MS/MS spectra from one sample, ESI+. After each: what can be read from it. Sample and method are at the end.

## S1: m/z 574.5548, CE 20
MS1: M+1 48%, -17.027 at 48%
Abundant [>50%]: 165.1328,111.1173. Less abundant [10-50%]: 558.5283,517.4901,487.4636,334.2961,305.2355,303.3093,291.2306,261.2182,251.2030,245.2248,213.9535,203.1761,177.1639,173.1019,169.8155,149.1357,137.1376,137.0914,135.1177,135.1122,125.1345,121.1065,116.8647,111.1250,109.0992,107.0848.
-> Ion formula probably C38H72NO2+. Much of the strong signal is not assigned to this ion. Elutes at 6.9 min.

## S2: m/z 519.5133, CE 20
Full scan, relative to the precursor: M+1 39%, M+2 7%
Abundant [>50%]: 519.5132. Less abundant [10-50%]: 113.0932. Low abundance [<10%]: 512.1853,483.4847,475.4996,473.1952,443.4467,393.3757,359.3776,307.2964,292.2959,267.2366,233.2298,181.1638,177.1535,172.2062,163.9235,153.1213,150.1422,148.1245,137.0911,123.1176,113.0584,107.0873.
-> Small ions: 172.2062 C11H26N+, 123.1176 C9H15+, 107.0873 C8H11+. Elutes at 6.9 min.

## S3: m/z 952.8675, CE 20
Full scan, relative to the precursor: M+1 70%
Abundant [>50%]: 661.5909,189.1632 [C14H21+]. Less abundant [10-50%]: 662.5926,423.3621 [C30H47O+],405.3496 [C30H45+],217.1951 [C16H25+],203.1796 [C15H23+],201.1647 [C15H21+],190.1677,187.1510,119.0831,109.1036. Low abundance [<10%]: 918.8429,917.8281 [C62H109O4+ loss of H2O + NH3],663.5969,424.3575 [C29H46NO+],406.3637 [C26H48NO2+],406.3412,243.2118 [C18H27+],229.1973 [C17H25+],218.1998,215.1806 [C16H23+],202.1660,199.1466 [C15H19+],191.1784 [C14H23+],163.1412,161.1343 [C12H17+],147.1154 [C11H15+].
-> Ion formula probably C62H114NO5+. Estimated probability 0.54. Elutes at 8.4 min.
Candidates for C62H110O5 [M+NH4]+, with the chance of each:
CCCCCCCCCCCCCCCC(=O)OC1CC2(C)C(O)CC3(C)C(=CCC4C5(C)CCC(OC(=O)CCCCCCCCCCCCCCC)C(C)(C)C5CCC43C)C2CC1(C)C: 10%
C=C(C)C1CCC2(COC(=O)CCCCCCCCCCCCCCC)CCC3(C)C(CCC4C5(C)CC(O)C(OC(=O)CCCCCCCCCCCCCCC)C(C)(C)C5CCC43C)C12: 6%
not listed: 84%

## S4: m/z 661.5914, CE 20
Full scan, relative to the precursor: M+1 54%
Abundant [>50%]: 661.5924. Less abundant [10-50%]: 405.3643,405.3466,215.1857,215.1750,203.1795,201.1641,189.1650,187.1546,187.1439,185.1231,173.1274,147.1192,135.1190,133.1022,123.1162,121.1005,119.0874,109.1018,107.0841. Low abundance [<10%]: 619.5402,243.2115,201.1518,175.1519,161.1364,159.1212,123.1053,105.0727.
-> Mass differences fit C3H6 to 619.5402. Small ions: 109.1018 C8H13+. Elutes at 8.4 min.

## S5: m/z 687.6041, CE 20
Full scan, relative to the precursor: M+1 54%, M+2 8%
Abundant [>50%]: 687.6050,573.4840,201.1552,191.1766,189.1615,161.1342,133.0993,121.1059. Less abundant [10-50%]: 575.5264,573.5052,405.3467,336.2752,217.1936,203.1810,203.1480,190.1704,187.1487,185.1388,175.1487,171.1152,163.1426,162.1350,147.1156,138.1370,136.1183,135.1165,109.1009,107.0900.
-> Small ions: 163.1426 C7H19N2O2+. Elutes at 8.4 min.

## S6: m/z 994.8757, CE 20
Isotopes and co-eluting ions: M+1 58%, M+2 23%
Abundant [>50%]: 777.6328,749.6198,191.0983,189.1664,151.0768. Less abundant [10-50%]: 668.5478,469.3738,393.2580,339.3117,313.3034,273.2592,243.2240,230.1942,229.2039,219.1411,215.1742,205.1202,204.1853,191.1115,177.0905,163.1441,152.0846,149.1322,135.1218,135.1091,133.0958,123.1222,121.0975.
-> Ion formula probably C64H116NO6+. Much of the strong signal is not assigned to this ion. Elutes at 8.4 min.

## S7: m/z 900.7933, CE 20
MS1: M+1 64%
Abundant [>50%]: 605.5478 [C39H73O4+],603.5214,601.5158 [C39H69O4+],600.5122,599.5006 [C39H67O4+]. Less abundant [10-50%]: 900.7861,884.7809,883.7750 [C57H103O6+ loss of NH3],865.7661 [C57H101O5+ loss of H2O + NH3],628.5418,627.5290 [C41H71O4+],606.5368,605.5223,604.5499 [C35H74NO6+],603.5566 [C36H75O6+],602.5211,601.5378 [C36H73O6+],600.4800,574.4954,573.4756,317.2375,261.2202 [C18H29O+],243.2090 [C18H27+],161.1302,109.0978. Low abundance [<10%]: 629.5401,367.3147,265.2482.
-> Ion formula probably C57H106NO6+. Class: Glycerolipids. Estimated probability 0.89. Elutes at 8.7 min.

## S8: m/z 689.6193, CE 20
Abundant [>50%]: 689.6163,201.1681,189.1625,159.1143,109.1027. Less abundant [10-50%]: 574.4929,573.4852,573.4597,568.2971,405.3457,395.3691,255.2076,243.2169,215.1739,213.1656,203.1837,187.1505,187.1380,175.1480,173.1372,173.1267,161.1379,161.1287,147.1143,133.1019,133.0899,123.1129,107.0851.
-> Small ions: 109.1027 C8H13+. Elutes at 8.8 min.

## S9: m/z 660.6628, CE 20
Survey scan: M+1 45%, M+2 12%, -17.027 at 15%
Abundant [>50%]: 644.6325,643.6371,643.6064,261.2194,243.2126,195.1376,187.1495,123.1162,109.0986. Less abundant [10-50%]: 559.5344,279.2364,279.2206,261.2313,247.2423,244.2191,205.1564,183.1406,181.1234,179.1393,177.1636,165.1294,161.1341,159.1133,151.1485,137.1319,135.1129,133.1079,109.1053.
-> Formula candidates: C44H86NO2+, score 0.82. If right, neutral C44H82O2, [M+NH4]+. Assuming C44H86NO2+: main product ions: 644.6325 C43H82NO2+, 643.6371 C44H83O2+, 261.2194 C18H29O+, 247.2423 C18H31+, 243.2126 C18H27+, 205.1564 C14H21O+, 195.1376 C12H19O2+, 187.1495 C14H19+, 181.1234 C11H17O2+, 177.1636 C13H21+, 161.1341 C12H17+, 151.1485 C11H19+, 137.1319 C10H17+, 123.1162 C9H15+. Mass differences fit NH3 to 643.6371. Elutes at 9.1 min.

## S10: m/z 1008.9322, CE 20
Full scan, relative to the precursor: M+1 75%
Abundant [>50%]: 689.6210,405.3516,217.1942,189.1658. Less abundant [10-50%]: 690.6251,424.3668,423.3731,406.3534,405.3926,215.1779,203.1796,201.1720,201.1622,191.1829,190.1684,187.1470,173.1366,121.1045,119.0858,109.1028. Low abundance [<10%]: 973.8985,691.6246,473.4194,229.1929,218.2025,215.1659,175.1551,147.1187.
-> Small ions: 109.1028 C8H13+. Elutes at 9.3 min.

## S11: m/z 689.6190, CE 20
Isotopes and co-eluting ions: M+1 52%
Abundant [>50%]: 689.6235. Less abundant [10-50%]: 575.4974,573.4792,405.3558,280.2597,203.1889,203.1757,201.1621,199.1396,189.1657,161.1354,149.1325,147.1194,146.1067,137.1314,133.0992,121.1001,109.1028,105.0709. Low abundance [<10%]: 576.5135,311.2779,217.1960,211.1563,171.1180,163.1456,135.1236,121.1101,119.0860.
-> Small ions: 119.0860 C9H11+, 109.1028 C8H13+. Elutes at 9.3 min.

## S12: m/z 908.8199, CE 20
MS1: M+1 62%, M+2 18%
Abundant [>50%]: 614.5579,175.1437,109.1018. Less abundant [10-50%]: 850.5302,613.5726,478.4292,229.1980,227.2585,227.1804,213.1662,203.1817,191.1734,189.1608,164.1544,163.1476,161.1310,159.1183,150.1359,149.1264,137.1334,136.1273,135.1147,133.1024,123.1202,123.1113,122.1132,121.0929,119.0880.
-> Small ions: 137.1334 C10H17+, 109.1018 C8H13+. Elutes at 9.7 min.

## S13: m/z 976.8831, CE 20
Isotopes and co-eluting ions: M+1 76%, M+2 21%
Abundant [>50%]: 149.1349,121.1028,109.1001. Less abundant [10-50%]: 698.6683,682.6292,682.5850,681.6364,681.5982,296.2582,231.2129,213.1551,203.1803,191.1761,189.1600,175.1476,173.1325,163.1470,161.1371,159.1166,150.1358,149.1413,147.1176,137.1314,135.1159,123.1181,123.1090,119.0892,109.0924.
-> Small ions: 149.1413 C5H17N4O+, 123.1181 C9H15+. Elutes at 10.2 min.

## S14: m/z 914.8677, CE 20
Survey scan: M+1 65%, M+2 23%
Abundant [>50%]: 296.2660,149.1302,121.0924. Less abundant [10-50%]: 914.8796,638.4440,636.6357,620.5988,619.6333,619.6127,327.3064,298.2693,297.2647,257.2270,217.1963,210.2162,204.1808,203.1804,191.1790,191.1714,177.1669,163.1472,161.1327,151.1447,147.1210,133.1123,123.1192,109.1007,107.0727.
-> No confident match or formula. Elutes at 10.5 min.

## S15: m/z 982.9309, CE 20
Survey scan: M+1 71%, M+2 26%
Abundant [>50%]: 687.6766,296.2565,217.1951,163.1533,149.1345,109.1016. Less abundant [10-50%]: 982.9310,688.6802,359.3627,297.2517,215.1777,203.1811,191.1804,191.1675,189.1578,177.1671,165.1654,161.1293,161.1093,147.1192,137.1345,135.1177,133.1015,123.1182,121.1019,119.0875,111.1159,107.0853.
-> Small ions: 165.1654 C12H21+, 135.1177 C10H15+, 123.1182 C9H15+, 111.1159 C8H15+, 109.1016 C8H13+. Elutes at 11.2 min.

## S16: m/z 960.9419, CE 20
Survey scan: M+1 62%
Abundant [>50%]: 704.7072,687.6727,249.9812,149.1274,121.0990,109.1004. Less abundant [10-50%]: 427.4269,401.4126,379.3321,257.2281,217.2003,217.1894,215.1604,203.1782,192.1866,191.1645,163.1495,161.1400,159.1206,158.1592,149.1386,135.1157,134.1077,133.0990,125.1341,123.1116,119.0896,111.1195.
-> Small ions: 163.1495 C12H19+, 161.1400 C6H17N4O+, 149.1386 C5H17N4O+, 125.1341 C9H17+. Elutes at 12.2 min.

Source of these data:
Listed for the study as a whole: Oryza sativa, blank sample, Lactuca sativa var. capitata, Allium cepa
Instrument: Waters Xevo G2 Q-Tof
Sample: growth med: soil (promix and vermiculite); tissue: leaf, stem; organism: Cucurbita pepo var. melopepo; cultivar: Aurum
Study: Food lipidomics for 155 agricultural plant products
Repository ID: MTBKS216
